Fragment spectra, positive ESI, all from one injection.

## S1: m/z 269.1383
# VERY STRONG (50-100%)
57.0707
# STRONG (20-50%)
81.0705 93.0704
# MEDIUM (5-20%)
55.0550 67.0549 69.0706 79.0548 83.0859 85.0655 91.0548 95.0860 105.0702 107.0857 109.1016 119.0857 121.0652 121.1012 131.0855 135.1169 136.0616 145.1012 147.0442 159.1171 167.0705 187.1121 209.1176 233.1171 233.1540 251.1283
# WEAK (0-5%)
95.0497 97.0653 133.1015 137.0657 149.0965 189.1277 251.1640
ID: Ion C14H21O5+, likely [M+H]+ of C14H20O5; structure open. (p = 0.83). Energy setting: 27.5.
Peak formulas, by exact mass: m/z 251.1283 C14H19O4+ (H2O lost); m/z 233.1171 C14H17O3+ (2 H2O lost); m/z 209.1176 C12H17O3+ (C2H4O2 lost); m/z 189.1277 C13H17O+ (CH4O4 lost); m/z 187.1121 C13H15O+ (CH6O4 lost); m/z 167.0705 C9H11O3+ (C5H10O2 lost); m/z 159.1171 C12H15+ (C2H6O5 lost); m/z 149.0965 C10H13O+ (C4H8O4 lost); m/z 147.0442 C9H7O2+ (C5H14O3 lost); m/z 145.1012 C11H13+ (C3H8O5 lost); m/z 135.1169 C10H15+ (C4H6O5 lost); m/z 133.1015 C10H13+ (C4H8O5 lost); m/z 131.0855 C10H11+ (C4H10O5 lost); m/z 121.1012 C9H13+ (C5H8O5 lost); m/z 121.0652 C8H9O+ (C6H12O4 lost); m/z 119.0857 C9H11+ (C5H10O5 lost); m/z 109.1016 C8H13+ (C6H8O5 lost); m/z 107.0857 C8H11+ (C6H10O5 lost); m/z 105.0702 C8H9+ (C6H12O5 lost); m/z 97.0653 C6H9O+ (C8H12O4 lost); m/z 95.0860 C7H11+ (C7H10O5 lost); m/z 95.0497 C6H7O+ (C8H14O4 lost); m/z 93.0704 C7H9+ (C7H12O5 lost); m/z 91.0548 C7H7+ (C7H14O5 lost); m/z 85.0655 C5H9O+ (C9H12O4 lost); m/z 83.0859 C6H11+ (C8H10O5 lost); m/z 81.0705 C6H9+ (C8H12O5 lost); m/z 79.0548 C6H7+ (C8H14O5 lost); m/z 69.0706 C5H9+; m/z 67.0549 C5H7+; m/z 57.0707 C4H9+; m/z 55.0550 C4H7+

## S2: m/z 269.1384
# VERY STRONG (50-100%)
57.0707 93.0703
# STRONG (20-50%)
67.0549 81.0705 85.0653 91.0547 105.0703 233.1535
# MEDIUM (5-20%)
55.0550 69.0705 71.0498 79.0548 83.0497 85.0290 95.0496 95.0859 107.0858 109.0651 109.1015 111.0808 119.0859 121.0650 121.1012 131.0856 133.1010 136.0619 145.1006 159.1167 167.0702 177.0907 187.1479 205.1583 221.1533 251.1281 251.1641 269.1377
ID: Ion C14H21O5+, likely [M+H]+ of C14H20O5; structure open. (p = 0.84). Energy setting: 27.5.
Peak formulas, by exact mass: m/z 269.1377 C14H21O5+ precursor; m/z 251.1281 C14H19O4+ (H2O lost); m/z 177.0907 C11H13O2+ (C3H8O3 lost); m/z 167.0702 C9H11O3+ (C5H10O2 lost); m/z 159.1167 C12H15+ (C2H6O5 lost); m/z 145.1006 C11H13+ (C3H8O5 lost); m/z 133.1010 C10H13+ (C4H8O5 lost); m/z 131.0856 C10H11+ (C4H10O5 lost); m/z 121.1012 C9H13+ (C5H8O5 lost); m/z 121.0650 C8H9O+ (C6H12O4 lost); m/z 119.0859 C9H11+ (C5H10O5 lost); m/z 111.0808 C7H11O+ (C7H10O4 lost); m/z 109.1015 C8H13+ (C6H8O5 lost); m/z 109.0651 C7H9O+ (C7H12O4 lost); m/z 107.0858 C8H11+ (C6H10O5 lost); m/z 105.0703 C8H9+ (C6H12O5 lost); m/z 95.0859 C7H11+ (C7H10O5 lost); m/z 95.0496 C6H7O+ (C8H14O4 lost); m/z 93.0703 C7H9+ (C7H12O5 lost); m/z 91.0547 C7H7+ (C7H14O5 lost); m/z 85.0653 C5H9O+ (C9H12O4 lost); m/z 85.0290 C4H5O2+ (C10H16O3 lost); m/z 83.0497 C5H7O+ (C9H14O4 lost); m/z 81.0705 C6H9+ (C8H12O5 lost); m/z 79.0548 C6H7+ (C8H14O5 lost); m/z 71.0498 C4H7O+ (C10H14O4 lost); m/z 69.0705 C5H9+; m/z 67.0549 C5H7+; m/z 57.0707 C4H9+; m/z 55.0550 C4H7+

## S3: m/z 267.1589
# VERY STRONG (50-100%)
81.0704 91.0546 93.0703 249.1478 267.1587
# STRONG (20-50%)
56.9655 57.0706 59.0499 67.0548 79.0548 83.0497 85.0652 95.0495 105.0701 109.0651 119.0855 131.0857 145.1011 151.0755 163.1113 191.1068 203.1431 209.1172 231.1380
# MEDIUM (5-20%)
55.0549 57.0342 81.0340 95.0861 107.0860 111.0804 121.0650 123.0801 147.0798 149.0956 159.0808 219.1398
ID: Ion formula C15H23O4+; adduct and structure open. (p = 1.00). Energy setting: 27.5.
Peak formulas, by exact mass: m/z 267.1587 C15H23O4+ precursor; m/z 231.1380 C15H19O2+ (2 H2O lost); m/z 209.1172 C12H17O3+ (C3H6O lost); m/z 203.1431 C14H19O+ (CH2O2 + H2O lost); m/z 191.1068 C12H15O2+ (C3H8O2 lost); m/z 163.1113 C11H15O+ (C4H8O3 lost); m/z 151.0755 C9H11O2+ (C6H12O2 lost); m/z 149.0956 C10H13O+ (C5H10O3 lost); m/z 147.0798 C10H11O+ (C5H12O3 lost); m/z 145.1011 C11H13+ (C4H10O4 lost); m/z 131.0857 C10H11+ (C5H12O4 lost); m/z 123.0801 C8H11O+ (C7H12O3 lost); m/z 121.0650 C8H9O+ (C7H14O3 lost); m/z 119.0855 C9H11+ (C6H12O4 lost); m/z 111.0804 C7H11O+ (C8H12O3 lost); m/z 109.0651 C7H9O+ (C8H14O3 lost); m/z 107.0860 C8H11+ (C7H12O4 lost); m/z 105.0701 C8H9+ (C7H14O4 lost); m/z 95.0861 C7H11+ (C8H12O4 lost); m/z 95.0495 C6H7O+ (C9H16O3 lost); m/z 93.0703 C7H9+ (C8H14O4 lost); m/z 91.0546 C7H7+ (C8H16O4 lost); m/z 85.0652 C5H9O+ (C10H14O3 lost); m/z 83.0497 C5H7O+ (C10H16O3 lost); m/z 81.0704 C6H9+ (C9H14O4 lost); m/z 81.0340 C5H5O+ (C10H18O3 lost); m/z 79.0548 C6H7+ (C9H16O4 lost); m/z 67.0548 C5H7+; m/z 59.0499 C3H7O+; m/z 57.0706 C4H9+; m/z 57.0342 C3H5O+; m/z 55.0549 C4H7+

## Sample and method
Species named by the depositors: Ginkgo biloba
Acquired on: Q Exactive
Study: Reference metabolome of Ginkgo biloba, several tissues, redundant spectra removed
